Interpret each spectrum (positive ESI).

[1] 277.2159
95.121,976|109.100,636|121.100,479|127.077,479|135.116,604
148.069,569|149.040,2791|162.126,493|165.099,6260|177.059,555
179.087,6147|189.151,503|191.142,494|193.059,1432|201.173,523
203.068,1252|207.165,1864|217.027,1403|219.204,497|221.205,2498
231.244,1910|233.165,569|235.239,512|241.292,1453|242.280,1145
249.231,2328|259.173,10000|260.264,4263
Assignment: Ion formula probably C18H29O2+. Some main peaks are unassigned, so the spectrum may be mixed. Retention 7.9 min.

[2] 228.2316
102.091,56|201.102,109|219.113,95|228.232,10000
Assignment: Ion formula probably C14H30NO+. This scan alone may not settle the call. Retention 8.1 min.

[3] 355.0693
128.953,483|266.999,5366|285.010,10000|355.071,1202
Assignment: Reads as siloxane background ion. Retention 5.2 min.

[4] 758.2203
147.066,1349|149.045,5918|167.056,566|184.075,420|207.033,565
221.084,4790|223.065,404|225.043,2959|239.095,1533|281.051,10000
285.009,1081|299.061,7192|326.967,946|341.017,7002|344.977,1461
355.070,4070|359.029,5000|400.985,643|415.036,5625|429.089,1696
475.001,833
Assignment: Low-mass fragments fit 167.056 C6H7N4O2+, 149.045 C5H9O5+. Retention 7.7 min.

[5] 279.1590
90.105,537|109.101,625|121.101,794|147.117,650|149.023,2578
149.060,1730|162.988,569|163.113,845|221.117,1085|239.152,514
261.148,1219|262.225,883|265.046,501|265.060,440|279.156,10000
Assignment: Ion C16H23O4+, likely [M+H]+ of C16H22O4; structure open. Likely class: Benzene and substituted derivatives. Retention 5.0 min.
Fragment ions: 279.156 C16H23O4+ precursor | 261.148 C16H21O3+ (loss of H2O) | 221.117 C13H17O3+ (loss of C3H6O) | 163.113 C11H15O+ | 149.060 C9H9O2+ | 149.023 C8H5O3+ | 147.117 C11H15+ | 121.101 C9H13+ | 109.101 C8H13+

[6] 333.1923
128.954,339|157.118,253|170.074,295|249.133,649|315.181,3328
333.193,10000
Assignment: Ion C17H25N4O3+, likely [M+H]+ of C17H24N4O3; structure open. This scan alone may not settle the call. Retention 6.6 min.
Possible structures for C17H24N4O3 [M+H]+ (probability): CN(C)c1cc2c(cc1NC(=O)C(C)(C)C)n(C)c(=O)c(=O)n2C: 0.12 | CC(C)c1cnc2c(c1NC(=O)C(C)(C)C)c(=O)n(C)c(=O)n2C: 0.06 | CCCc1cnc2c(c1NC(=O)C(C)(C)C)c(=O)n(C)c(=O)n2C: 0.05 | none of these: 0.77
Fragment ions: 333.193 C17H25N4O3+ precursor | 315.181 C17H23N4O2+ (loss of H2O)

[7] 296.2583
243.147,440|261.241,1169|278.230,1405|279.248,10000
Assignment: Ion formula C18H34NO2+; adduct and structure open. This scan alone may not settle the call. Some main peaks are unassigned, so the spectrum may be mixed. Retention 6.3 min.

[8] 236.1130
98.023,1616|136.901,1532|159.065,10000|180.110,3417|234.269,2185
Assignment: Ion formula probably C9H18NO6+. Retention 4.8 min.
Possible structures for C9H14O6 [M+NH4]+ (probability): triacetin, CC(=O)OCC(COC(C)=O)OC(C)=O: 0.41 | none of these: 0.59
Fragment ions: 159.065 C7H11O4+ (loss of C2H7NO2)

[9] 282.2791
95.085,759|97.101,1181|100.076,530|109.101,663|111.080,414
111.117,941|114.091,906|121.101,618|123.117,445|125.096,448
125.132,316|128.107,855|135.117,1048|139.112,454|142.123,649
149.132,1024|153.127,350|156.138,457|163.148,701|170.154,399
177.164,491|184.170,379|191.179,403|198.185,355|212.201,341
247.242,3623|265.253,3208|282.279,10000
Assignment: A weak lead: FA 18:1 amide, C18H35NO, [M+H]+. Retention 4.4 min.
Fragment ions: 282.279 C18H36NO+ precursor | 265.253 C18H33O+ (loss of NH3) | 247.242 C18H31+ (loss of H2O + NH3) | 212.201 C13H26NO+ (loss of C5H10) | 198.185 C12H24NO+ (loss of C6H12) | 184.170 C11H22NO+ (loss of C7H14) | 170.154 C10H20NO+ | 156.138 C9H18NO+ | 153.127 C10H17O+ | 149.132 C11H17+ | 142.123 C8H16NO+ | 139.112 C9H15O+ | 135.117 C10H15+ | 128.107 C7H14NO+ | 125.132 C9H17+ | 125.096 C8H13O+ | 123.117 C9H15+ | 121.101 C9H13+ | 114.091 C6H12NO+ | 111.117 C8H15+ | 111.080 C7H11O+ | 109.101 C8H13+ | 100.076 C5H10NO+ | 97.101 C7H13+ | 95.085 C7H11+

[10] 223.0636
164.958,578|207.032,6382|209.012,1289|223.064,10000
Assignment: Reads as siloxane background ion. Retention 8.0 min.

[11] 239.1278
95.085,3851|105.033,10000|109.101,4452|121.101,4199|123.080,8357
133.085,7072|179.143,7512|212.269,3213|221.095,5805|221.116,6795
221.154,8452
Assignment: Ion formula probably C13H19O4+. Retention 6.0 min.
Fragment ions: 123.080 C8H11O+ | 121.101 C9H13+ | 109.101 C8H13+ | 105.033 C7H5O+ | 95.085 C7H11+

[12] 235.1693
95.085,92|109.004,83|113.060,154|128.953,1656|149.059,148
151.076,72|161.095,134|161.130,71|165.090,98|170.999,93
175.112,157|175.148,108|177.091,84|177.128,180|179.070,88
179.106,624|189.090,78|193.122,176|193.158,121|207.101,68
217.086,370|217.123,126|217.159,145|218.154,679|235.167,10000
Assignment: Neutral losses: C3H6 to 193.122, C4H8 to 179.106. Low-mass fragments fit 113.060 C6H9O2+. Retention 5.2 min.

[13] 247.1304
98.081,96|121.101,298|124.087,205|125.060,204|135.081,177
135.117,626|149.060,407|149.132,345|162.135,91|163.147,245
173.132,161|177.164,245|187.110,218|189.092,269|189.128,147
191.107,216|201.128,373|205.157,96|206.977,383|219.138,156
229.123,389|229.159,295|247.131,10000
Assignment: Neutral losses: C2H4O2 to 187.110. Low-mass fragments fit 173.132 C13H17+, 149.132 C11H17+, 135.117 C10H15+, 135.081 C9H11O+, 125.060 C7H9O2+, 124.087 C6H10N3+, 121.101 C9H13+. Retention 5.7 min.

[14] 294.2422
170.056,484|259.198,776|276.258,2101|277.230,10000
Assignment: Ion formula probably C18H32NO2+. This ion alone may not settle the call. Some main peaks are unassigned, so the spectrum may be mixed. Retention 7.7 min.

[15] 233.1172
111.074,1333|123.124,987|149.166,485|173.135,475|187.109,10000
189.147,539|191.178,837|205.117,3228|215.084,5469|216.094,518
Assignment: Ion formula C14H17O3+; adduct and structure open. This scan alone may not settle the call. Some main peaks are unassigned, so the spectrum may be mixed. Retention 5.6 min.

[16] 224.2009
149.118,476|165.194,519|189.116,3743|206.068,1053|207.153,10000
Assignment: Ion formula C14H26NO+; adduct and structure open. This scan alone may not settle the call. Some main peaks are unassigned, so the spectrum may be mixed. Retention 6.2 min.

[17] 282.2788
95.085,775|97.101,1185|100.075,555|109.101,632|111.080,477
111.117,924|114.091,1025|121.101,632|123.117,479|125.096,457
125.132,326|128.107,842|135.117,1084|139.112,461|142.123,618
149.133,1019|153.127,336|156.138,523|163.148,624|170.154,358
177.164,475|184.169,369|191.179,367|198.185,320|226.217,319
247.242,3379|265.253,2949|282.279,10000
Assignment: A weak lead: FA 18:1 amide, C18H35NO, [M+H]+. Retention 7.5 min.
Fragment ions: 282.279 C18H36NO+ precursor | 265.253 C18H33O+ (loss of NH3) | 247.242 C18H31+ (loss of H2O + NH3) | 226.217 C14H28NO+ (loss of C4H8) | 198.185 C12H24NO+ (loss of C6H12) | 184.169 C11H22NO+ (loss of C7H14) | 170.154 C10H20NO+ | 156.138 C9H18NO+ | 153.127 C10H17O+ | 149.133 C11H17+ | 142.123 C8H16NO+ | 139.112 C9H15O+ | 135.117 C10H15+ | 128.107 C7H14NO+ | 125.132 C9H17+ | 125.096 C8H13O+ | 123.117 C9H15+ | 121.101 C9H13+ | 114.091 C6H12NO+ | 111.117 C8H15+ | 111.080 C7H11O+ | 109.101 C8H13+ | 100.075 C5H10NO+ | 97.101 C7H13+ | 95.085 C7H11+

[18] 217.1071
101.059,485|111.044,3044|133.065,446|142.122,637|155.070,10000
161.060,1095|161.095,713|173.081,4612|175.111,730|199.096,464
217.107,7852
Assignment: Ranked ion formulas (unconfirmed): C10H17O5+ (score 0.90, explains 67%). The first would be C10H16O5 as [M+H]+. Under C10H17O5+: main product ions: 199.096 C10H15O4+, 173.081 C8H13O4+, 155.070 C8H11O3+, 133.065 C9H9O+, 111.044 C6H7O2+, 101.059 C5H9O2+. Retention 4.6 min.

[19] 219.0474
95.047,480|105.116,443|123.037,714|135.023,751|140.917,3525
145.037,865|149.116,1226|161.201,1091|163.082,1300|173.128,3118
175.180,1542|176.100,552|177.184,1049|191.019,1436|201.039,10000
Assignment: Ion formula probably C6H12NaO7+. Some main peaks are unassigned, so the spectrum may be mixed. Retention 6.0 min.

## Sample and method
Organism or sample type: Homo sapiens
Acquired on: LTQ Orbitrap Velos
Treatment: MERS-CoV expressing RFP infection
Method: lipidomics, positive mode
Time: 3 hours
Material: Calu-3 2B4 cells
Study: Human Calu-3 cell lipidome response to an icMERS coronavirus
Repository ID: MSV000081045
